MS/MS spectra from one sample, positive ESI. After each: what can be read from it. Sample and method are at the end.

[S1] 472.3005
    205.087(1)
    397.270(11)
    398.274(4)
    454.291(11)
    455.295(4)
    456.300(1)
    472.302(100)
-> Tentatively glycodeoxycholic acid, CC(CCC(=O)NCC(=O)O)C1CCC2C3CCC4CC(O)CCC4(C)C3CC(O)C12C (C26H43NO5, [M+Na]+). Likely class: Steroids and steroid derivatives. Confidence 0.68. tR 10.7 min.
Fragment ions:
- 472.302 C26H43NNaO5+ (precursor)
- 454.291 C26H41NNaO4+ loss of H2O
- 397.270 C24H38NaO3+ loss of C2H5NO2
- 205.087 C12H13O3+
Chance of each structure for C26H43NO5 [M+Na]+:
- 68% glycodeoxycholic acid, CC(CCC(=O)NCC(=O)O)C1CCC2C3CCC4CC(O)CCC4(C)C3CC(O)C12C
- 4% Glycoursodeoxycholic acid, CC(CCC(=O)NCC(=O)O)C1CCC2C3C(O)CC4CC(O)CCC4(C)C3CCC12C
- 4% Glycohyodeoxycholic acid, CC(CCC(=O)NCC(=O)O)C1CCC2C3CC(O)C4CC(O)CCC4(C)C3CCC12C
- 24% not listed

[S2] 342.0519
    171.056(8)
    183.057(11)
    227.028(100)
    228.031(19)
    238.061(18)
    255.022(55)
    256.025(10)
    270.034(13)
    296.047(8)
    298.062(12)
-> Losses from the precursor: CO2 to 298.062. Tentative formulas, best first: C16H12N3O4S+ 0.81. Top candidate: [M+H]+ of C16H11N3O4S. Assuming C16H12N3O4S+: fragments: 298.062 C15H12N3O2S+, 296.047 C15H10N3O2S+, 238.061 C13H8N3O2+, 227.028 C12H7N2OS+, 171.056 C10H7N2O+. tR 8.8 min.

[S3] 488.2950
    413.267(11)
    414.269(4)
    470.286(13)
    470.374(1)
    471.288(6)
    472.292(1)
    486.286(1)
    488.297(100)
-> [M+Na]+ of C26H43NO6; probably glycocholic acid, CC(CCC(=O)NCC(=O)O)C1CCC2C3C(O)CC4CC(O)CCC4(C)C3CC(O)C12C or a near isomer. Confidence 0.81. tR 9.8 min.
Fragment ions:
- 488.297 C26H43NNaO6+ (precursor)
- 470.286 C26H41NNaO5+ loss of H2O
- 413.267 C24H38NaO4+ loss of C2H5NO2
Chance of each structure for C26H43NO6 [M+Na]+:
- 39% glycocholic acid, CC(CCC(=O)NCC(=O)O)C1CCC2C3C(O)CC4CC(O)CCC4(C)C3CC(O)C12C
- 11% CC(CCC(=O)NCC(=O)O)C1CCC2C3CC(O)C4CC(O)CCC4(C)C3CC(O)C12C
- 5% CC(CCC(=O)NCC(=O)O)C1CCC2C3(O)CCC4CC(O)CCC4(C)C3CC(O)C12C
- 45% not listed

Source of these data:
Source: Streptomyces
MS platform: Bruker maXis ESI Quadrupole TOF
Run details: medium: YPM agar; material: agar culture extract; extract: methanol, solid phase extraction
Repository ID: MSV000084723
